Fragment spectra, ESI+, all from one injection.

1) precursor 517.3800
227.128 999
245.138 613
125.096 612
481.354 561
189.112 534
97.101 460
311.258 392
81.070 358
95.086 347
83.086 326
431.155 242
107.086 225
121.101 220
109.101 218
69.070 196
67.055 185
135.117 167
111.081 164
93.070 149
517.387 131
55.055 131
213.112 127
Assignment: Fragments with one fitting formula: 135.117 C10H15+, 111.081 C7H11O+, 109.101 C8H13+, 107.086 C8H11+, 97.101 C7H13+, 95.086 C7H11+, 93.070 C7H9+, 83.086 C6H11+, 81.070 C6H9+, 69.070 C5H9+, 67.055 C5H7+, 55.055 C4H7+. RT = 5.3 min

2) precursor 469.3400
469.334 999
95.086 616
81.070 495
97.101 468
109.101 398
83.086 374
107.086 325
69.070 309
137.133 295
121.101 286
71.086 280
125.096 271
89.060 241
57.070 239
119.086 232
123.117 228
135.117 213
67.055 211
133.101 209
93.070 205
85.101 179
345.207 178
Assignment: Fragments with one fitting formula: 137.133 C10H17+, 135.117 C10H15+, 123.117 C9H15+, 119.086 C9H11+, 109.101 C8H13+, 107.086 C8H11+, 97.101 C7H13+, 95.086 C7H11+, 93.070 C7H9+, 89.060 C4H9O2+, 85.101 C6H13+, 83.086 C6H11+, 81.070 C6H9+, 71.086 C5H11+, 69.070 C5H9+, 67.055 C5H7+, 57.070 C4H9+. RT = 5.3 min

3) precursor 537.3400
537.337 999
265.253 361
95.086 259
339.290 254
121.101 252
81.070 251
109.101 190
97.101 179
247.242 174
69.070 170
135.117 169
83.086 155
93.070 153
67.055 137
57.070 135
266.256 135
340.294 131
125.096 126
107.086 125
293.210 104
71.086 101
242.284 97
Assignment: Tentative composition C28H50NaO8+. RT = 5.4 min.
Assigned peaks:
57.070 C4H9+
67.055 C5H7+
69.070 C5H9+
71.086 C5H11+
81.070 C6H9+
83.086 C6H11+
93.070 C7H9+
95.086 C7H11+
97.101 C7H13+
107.086 C8H11+
109.101 C8H13+
135.117 C10H15+
247.242 C18H31+
265.253 C18H33O+
293.210 C16H30NaO3+
339.290 C21H39O3+
537.337 C28H50NaO8+ precursor

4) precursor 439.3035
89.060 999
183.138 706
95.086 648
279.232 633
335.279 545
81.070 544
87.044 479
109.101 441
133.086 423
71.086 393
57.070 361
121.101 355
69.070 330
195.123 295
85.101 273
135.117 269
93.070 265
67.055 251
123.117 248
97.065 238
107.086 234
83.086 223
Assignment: Formula candidates: C25H43O6+ (100% of fragment height). If C25H43O6+: fragments: 335.279 C18H39O5+, 279.232 C18H31O2+, 195.123 C8H19O5+, 183.138 C11H19O2+, 135.117 C10H15+, 123.117 C9H15+, 109.101 C8H13+, 107.086 C8H11+, 97.065 C6H9O+, 95.086 C7H11+, 93.070 C7H9+, 87.044 C4H7O2+, 85.101 C6H13+, 83.086 C6H11+, 81.070 C6H9+, 71.086 C5H11+, 69.070 C5H9+, 67.055 C5H7+, 57.070 C4H9+. RT = 5.4 min

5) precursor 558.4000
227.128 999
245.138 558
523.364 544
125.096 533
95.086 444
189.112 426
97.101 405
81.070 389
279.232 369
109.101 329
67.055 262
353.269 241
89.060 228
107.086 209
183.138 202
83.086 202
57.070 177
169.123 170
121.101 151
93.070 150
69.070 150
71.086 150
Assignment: Tentative composition C30H56NO8+. RT = 5.4 min.
Assigned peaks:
57.070 C4H9+
67.055 C5H7+
69.070 C5H9+
71.086 C5H11+
81.070 C6H9+
83.086 C6H11+
93.070 C7H9+
95.086 C7H11+
97.101 C7H13+
107.086 C8H11+
109.101 C8H13+
169.123 C10H17O2+
183.138 C11H19O2+
189.112 C9H17O4+
227.128 C12H19O4+
245.138 C12H21O5+
279.232 C18H31O2+
353.269 C21H37O4+
523.364 C30H51O7+ (H2O + NH3 lost)

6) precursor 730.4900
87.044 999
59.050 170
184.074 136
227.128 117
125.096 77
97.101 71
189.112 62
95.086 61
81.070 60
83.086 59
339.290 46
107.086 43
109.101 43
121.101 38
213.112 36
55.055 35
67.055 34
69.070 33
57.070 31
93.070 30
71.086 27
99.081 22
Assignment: Formula candidates: C42H68NO9+ (100% of fragment height). Top candidate: [M+H]+ of C42H67NO9. If C42H68NO9+: fragment formulas: 339.290 C21H39O3+, 227.128 C12H19O4+, 189.112 C9H17O4+, 109.101 C8H13+, 107.086 C8H11+, 97.101 C7H13+, 95.086 C7H11+, 87.044 C4H7O2+, 83.086 C6H11+, 81.070 C6H9+, 59.050 C3H7O+. RT = 5.4 min

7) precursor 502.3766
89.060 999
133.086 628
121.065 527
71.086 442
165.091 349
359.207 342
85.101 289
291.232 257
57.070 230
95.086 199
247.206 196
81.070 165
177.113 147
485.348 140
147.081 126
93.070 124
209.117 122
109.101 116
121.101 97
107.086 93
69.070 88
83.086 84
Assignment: Tentatively CCCCCCCCCc1ccc(OCCOCCOCCOCCOCCOCCO)cc1 or a related isomer (C27H48O7, [M+NH4]+). (p = 0.52). RT = 5.4 min.
Assigned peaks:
57.070 C4H9+
69.070 C5H9+
71.086 C5H11+
81.070 C6H9+
83.086 C6H11+
85.101 C6H13+
93.070 C7H9+
95.086 C7H11+
107.086 C8H11+
109.101 C8H13+
121.065 C8H9O+
147.081 C10H11O+
165.091 C10H13O2+
209.117 C12H17O3+
247.206 C17H27O+
359.207 C18H31O7+
485.348 C27H49O7+ (NH3 lost)
Chance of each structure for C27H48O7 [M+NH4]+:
CCCCCCCCCc1ccc(OCCOCCOCCOCCOCCOCCO)cc1, p=19%
CCCCCCC(C)(C)c1ccc(OCCOCCOCCOCCOCCOCCO)cc1, p=6%
CCCCCCCCCc1ccccc1OCCOCCOCCOCCOCCOCCO, p=3%
something else, p=72%

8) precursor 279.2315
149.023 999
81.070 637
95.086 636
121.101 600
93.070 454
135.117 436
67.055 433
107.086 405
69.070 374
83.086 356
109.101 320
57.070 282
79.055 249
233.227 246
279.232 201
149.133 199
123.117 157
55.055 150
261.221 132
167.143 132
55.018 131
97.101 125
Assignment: Ion formula C18H31O2+; adduct and structure open. Likely class: Fatty Acyls. May be an in-source fragment. (p = 1.00). RT = 5.4 min.
Assigned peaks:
55.018 C3H3O+
55.055 C4H7+
57.070 C4H9+
67.055 C5H7+
69.070 C5H9+
79.055 C6H7+
81.070 C6H9+
83.086 C6H11+
93.070 C7H9+
95.086 C7H11+
97.101 C7H13+
107.086 C8H11+
109.101 C8H13+
123.117 C9H15+
135.117 C10H15+
149.133 C11H17+
167.143 C11H19O+
233.227 C17H29+ (CH2O2 lost)
261.221 C18H29O+ (H2O lost)
279.232 C18H31O2+ precursor

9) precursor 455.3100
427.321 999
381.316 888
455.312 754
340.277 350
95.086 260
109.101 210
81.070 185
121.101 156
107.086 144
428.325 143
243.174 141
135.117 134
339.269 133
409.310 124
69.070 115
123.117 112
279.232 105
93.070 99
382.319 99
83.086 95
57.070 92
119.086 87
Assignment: Fragments with one fitting formula: 135.117 C10H15+, 123.117 C9H15+, 119.086 C9H11+, 109.101 C8H13+, 107.086 C8H11+, 95.086 C7H11+, 93.070 C7H9+, 83.086 C6H11+, 81.070 C6H9+, 69.070 C5H9+, 57.070 C4H9+. RT = 5.4 min

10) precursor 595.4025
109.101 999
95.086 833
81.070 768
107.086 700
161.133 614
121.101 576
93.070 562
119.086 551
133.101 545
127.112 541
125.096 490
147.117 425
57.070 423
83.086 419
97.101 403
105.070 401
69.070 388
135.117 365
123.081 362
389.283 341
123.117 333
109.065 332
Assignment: Tentative composition C37H55O6+. (p = 0.77). RT = 5.4 min.
Assigned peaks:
57.070 C4H9+
69.070 C5H9+
81.070 C6H9+
83.086 C6H11+
93.070 C7H9+
95.086 C7H11+
97.101 C7H13+
105.070 C8H9+
107.086 C8H11+
109.065 C7H9O+
109.101 C8H13+
119.086 C9H11+
123.117 C9H15+
127.112 C8H15O+
135.117 C10H15+
147.117 C11H15+
161.133 C12H17+
389.283 C28H37O+

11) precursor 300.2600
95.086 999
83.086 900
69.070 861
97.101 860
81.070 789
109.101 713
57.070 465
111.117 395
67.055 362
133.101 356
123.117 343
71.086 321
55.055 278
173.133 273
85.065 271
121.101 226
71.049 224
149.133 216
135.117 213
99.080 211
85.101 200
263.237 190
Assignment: Tentative composition C18H35O3+. What was isolated is the M+1 isotope of that ion. (p = 0.69). RT = 5.4 min

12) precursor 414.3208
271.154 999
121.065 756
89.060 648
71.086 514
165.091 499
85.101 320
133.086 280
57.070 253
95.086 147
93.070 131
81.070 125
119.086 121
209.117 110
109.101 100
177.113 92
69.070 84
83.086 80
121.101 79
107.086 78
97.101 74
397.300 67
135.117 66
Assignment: Tentatively nonoxynol 4, CCCCCCCCCc1ccc(OCCOCCOCCOCCO)cc1 or a related isomer (C23H40O5, [M+NH4]+). (p = 0.51). RT = 5.4 min.
Assigned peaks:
57.070 C4H9+
69.070 C5H9+
71.086 C5H11+
81.070 C6H9+
83.086 C6H11+
85.101 C6H13+
93.070 C7H9+
95.086 C7H11+
97.101 C7H13+
107.086 C8H11+
109.101 C8H13+
119.086 C9H11+
121.065 C8H9O+
135.117 C10H15+
165.091 C10H13O2+
209.117 C12H17O3+
271.154 C14H23O5+
Chance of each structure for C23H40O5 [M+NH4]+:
CCCCCCC(C)(C)c1ccc(OCCOCCOCCOCCO)cc1, p=30%
nonoxynol 4, CCCCCCCCCc1ccc(OCCOCCOCCOCCO)cc1, p=19%
something else, p=51%

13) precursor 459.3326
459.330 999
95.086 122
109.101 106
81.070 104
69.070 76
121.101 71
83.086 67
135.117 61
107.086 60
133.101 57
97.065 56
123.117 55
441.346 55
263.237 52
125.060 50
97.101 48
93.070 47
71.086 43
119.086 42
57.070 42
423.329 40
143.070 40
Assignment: Tentative composition C25H47O7+. This ion alone may not settle the call. (p = 0.56). RT = 5.4 min.
Assigned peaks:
57.070 C4H9+
69.070 C5H9+
71.086 C5H11+
81.070 C6H9+
83.086 C6H11+
93.070 C7H9+
95.086 C7H11+
97.065 C6H9O+
97.101 C7H13+
107.086 C8H11+
109.101 C8H13+
119.086 C9H11+
123.117 C9H15+
125.060 C7H9O2+
135.117 C10H15+
143.070 C7H11O3+
263.237 C18H31O+
459.330 C25H47O7+ precursor

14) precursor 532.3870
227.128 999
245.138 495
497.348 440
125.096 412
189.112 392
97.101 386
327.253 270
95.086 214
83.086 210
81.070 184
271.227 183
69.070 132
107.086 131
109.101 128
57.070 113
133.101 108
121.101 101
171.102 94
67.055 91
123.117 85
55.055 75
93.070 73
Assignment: Tentative composition C28H54NO8+. RT = 5.4 min.
Assigned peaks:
55.055 C4H7+
57.070 C4H9+
67.055 C5H7+
69.070 C5H9+
81.070 C6H9+
83.086 C6H11+
93.070 C7H9+
95.086 C7H11+
97.101 C7H13+
107.086 C8H11+
109.101 C8H13+
123.117 C9H15+
171.102 C9H15O3+
189.112 C9H17O4+
227.128 C12H19O4+
245.138 C12H21O5+
271.227 C16H31O3+
327.253 C19H35O4+
497.348 C28H49O7+ (H2O + NH3 lost)

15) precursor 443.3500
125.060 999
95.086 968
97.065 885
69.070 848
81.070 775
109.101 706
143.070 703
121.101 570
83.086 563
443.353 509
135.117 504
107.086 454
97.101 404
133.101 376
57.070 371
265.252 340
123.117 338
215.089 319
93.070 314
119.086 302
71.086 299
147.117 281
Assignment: Tentative composition C29H47O3+. This scan alone may not settle the call. (p = 0.79). RT = 5.4 min.
Assigned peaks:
57.070 C4H9+
69.070 C5H9+
71.086 C5H11+
81.070 C6H9+
83.086 C6H11+
93.070 C7H9+
95.086 C7H11+
97.065 C6H9O+
97.101 C7H13+
107.086 C8H11+
109.101 C8H13+
119.086 C9H11+
123.117 C9H15+
125.060 C7H9O2+
135.117 C10H15+
143.070 C7H11O3+
147.117 C11H15+
265.252 C18H33O+
443.353 C29H47O3+ precursor

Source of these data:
Sample origin: Homo sapiens
Instrument: Q Exactive
Study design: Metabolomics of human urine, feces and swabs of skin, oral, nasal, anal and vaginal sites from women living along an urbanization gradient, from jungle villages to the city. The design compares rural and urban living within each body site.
Sample: clinical group: healthy; extract: ethanol-water (9:1); material: vagina; method: C18 positive ESI, Q Exactive
Project: Amerindians UrbanizationGradient
Repository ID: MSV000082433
